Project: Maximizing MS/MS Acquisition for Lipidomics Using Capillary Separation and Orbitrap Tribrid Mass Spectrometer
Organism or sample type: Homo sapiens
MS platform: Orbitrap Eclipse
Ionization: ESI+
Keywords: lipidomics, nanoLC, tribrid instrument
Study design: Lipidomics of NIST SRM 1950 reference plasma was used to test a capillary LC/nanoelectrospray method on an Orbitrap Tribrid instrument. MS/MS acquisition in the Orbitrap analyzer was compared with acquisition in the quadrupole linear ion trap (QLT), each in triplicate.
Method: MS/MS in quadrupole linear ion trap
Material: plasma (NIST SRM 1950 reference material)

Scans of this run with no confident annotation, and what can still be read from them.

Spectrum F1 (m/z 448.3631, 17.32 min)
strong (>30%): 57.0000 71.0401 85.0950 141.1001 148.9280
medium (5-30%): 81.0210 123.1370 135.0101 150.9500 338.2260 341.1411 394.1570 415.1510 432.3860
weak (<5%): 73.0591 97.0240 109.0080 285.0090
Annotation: Composition C24H50NO6+; not identified further. This scan alone may not settle the call. Some main peaks are unassigned, so the spectrum may be mixed.

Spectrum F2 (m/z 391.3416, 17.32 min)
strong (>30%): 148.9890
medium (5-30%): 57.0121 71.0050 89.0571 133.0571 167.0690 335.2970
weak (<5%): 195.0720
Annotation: Best ion formula, uncertain: C22H47O5+. This scan alone may not settle the call. Some main peaks are unassigned, so the spectrum may be mixed.

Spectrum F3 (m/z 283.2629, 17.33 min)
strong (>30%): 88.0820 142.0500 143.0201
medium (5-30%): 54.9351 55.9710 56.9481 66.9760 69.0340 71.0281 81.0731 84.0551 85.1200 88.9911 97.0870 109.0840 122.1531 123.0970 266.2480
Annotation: No confident formula. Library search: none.

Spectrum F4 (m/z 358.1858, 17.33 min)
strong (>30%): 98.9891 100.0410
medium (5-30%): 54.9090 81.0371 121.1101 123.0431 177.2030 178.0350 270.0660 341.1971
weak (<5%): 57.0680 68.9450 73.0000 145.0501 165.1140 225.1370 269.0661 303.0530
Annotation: Composition C17H28NO7+; not identified further. This scan alone may not settle the call. Some main peaks are unassigned, so the spectrum may be mixed.

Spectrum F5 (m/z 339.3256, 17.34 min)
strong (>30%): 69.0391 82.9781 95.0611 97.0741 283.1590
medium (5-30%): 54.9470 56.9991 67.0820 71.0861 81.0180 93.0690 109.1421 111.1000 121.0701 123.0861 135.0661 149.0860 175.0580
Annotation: Best ion formula, uncertain: C22H43O2+. Some main peaks are unassigned, so the spectrum may be mixed.

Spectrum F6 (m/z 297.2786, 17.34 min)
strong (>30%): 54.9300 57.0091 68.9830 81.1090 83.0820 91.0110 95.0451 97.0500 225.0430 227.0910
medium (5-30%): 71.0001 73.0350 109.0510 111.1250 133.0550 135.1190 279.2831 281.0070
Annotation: No confident formula. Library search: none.

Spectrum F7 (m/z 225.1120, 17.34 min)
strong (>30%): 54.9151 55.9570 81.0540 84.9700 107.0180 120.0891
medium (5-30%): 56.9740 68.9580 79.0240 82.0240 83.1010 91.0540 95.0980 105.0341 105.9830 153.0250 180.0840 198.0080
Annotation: Composition C12H17O4+; not identified further. This scan alone may not settle the call. Some main peaks are unassigned, so the spectrum may be mixed.

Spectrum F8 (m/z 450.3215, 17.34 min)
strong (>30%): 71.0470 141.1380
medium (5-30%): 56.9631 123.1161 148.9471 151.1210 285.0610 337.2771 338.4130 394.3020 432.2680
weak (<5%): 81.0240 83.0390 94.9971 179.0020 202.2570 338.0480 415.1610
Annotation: Best ion formula, uncertain: C26H44NO5+. This scan alone may not settle the call.

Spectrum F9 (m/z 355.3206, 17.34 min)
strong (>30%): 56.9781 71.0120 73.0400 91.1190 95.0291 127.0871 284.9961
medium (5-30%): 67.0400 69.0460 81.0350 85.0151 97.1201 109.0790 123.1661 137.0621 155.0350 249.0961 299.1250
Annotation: No confident formula. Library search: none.

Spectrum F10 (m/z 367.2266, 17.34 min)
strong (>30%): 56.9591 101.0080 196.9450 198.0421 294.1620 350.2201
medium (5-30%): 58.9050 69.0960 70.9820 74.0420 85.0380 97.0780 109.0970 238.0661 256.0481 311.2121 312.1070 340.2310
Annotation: Best ion formula, uncertain: C24H31O3+. Some main peaks are unassigned, so the spectrum may be mixed.

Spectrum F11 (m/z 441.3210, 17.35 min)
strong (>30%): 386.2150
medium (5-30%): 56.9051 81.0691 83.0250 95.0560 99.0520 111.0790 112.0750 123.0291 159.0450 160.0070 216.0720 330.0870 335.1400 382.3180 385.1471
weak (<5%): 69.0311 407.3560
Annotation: No confident formula. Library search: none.

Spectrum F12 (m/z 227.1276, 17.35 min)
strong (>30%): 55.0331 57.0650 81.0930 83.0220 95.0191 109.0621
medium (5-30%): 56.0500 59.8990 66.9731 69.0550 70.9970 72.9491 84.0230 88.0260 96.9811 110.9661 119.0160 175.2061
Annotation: Composition C12H19O4+; not identified further. This scan alone may not settle the call. Some main peaks are unassigned, so the spectrum may be mixed.

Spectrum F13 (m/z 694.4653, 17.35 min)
strong (>30%): 183.9760
medium (5-30%): 185.1221 186.0900 [C12H12NO+] 270.3401 465.3070 664.3550
weak (<5%): 513.4581 625.6600 637.5320
Annotation: Best ion formula, uncertain: C35H69NO10P+. This scan alone may not settle the call. Estimated probability 0.71.

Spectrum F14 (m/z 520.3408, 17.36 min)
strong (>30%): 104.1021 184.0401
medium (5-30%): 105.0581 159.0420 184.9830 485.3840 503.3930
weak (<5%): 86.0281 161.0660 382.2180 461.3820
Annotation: Best ion formula, uncertain: C26H51NO7P+.

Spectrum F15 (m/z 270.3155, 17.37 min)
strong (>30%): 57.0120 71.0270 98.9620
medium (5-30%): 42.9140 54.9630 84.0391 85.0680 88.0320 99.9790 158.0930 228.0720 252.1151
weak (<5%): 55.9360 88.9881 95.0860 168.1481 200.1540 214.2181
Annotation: Best ion formula, uncertain: C18H40N+. Some main peaks are unassigned, so the spectrum may be mixed.

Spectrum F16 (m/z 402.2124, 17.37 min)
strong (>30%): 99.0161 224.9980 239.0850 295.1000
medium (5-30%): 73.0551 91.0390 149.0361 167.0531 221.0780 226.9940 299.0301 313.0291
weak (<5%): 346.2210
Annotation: Reads as siloxane background ion. This scan alone may not settle the call. Estimated probability 0.93.

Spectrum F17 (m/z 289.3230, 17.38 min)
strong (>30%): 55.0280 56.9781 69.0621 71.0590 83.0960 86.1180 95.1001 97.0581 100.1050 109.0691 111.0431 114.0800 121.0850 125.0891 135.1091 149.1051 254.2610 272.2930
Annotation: No confident formula. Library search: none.

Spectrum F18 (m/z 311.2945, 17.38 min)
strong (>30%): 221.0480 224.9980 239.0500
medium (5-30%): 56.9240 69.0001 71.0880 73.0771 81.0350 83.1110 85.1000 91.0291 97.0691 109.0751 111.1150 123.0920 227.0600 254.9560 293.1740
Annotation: Best ion formula, uncertain: C20H39O2+. Some main peaks are unassigned, so the spectrum may be mixed.

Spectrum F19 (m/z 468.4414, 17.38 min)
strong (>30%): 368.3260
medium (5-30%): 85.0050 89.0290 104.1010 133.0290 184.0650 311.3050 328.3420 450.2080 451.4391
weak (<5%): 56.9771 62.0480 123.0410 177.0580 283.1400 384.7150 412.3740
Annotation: Best ion formula, uncertain: C29H58NO3+. Estimated probability 0.54.

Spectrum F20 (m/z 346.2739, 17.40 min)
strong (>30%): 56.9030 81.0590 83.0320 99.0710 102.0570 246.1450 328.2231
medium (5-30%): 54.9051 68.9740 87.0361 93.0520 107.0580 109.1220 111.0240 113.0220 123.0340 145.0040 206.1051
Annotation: Best ion formula, uncertain: C22H36NO2+. Some main peaks are unassigned, so the spectrum may be mixed.

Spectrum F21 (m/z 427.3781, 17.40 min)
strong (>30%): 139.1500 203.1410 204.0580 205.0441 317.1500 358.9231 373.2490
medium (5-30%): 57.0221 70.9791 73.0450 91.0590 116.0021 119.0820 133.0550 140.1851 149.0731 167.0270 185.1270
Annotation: Composition C26H51O4+; not identified further. This scan alone may not settle the call. Some main peaks are unassigned, so the spectrum may be mixed.

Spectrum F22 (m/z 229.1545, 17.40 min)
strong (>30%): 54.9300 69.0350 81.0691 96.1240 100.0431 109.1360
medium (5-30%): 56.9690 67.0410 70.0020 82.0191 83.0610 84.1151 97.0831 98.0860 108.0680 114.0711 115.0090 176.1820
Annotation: No confident formula. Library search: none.

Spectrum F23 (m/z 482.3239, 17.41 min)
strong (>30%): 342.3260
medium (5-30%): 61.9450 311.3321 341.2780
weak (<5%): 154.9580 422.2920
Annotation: Composition C23H49NO7P+; not identified further. This scan alone may not settle the call.

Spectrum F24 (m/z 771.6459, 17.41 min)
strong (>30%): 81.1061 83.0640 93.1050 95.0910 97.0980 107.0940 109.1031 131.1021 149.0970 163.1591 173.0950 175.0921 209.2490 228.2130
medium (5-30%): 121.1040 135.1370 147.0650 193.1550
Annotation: No confident formula. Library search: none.

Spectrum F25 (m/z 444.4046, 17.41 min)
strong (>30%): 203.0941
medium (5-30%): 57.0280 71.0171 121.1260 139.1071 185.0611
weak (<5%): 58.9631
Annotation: Composition C26H54NO4+; not identified further. This scan alone may not settle the call.
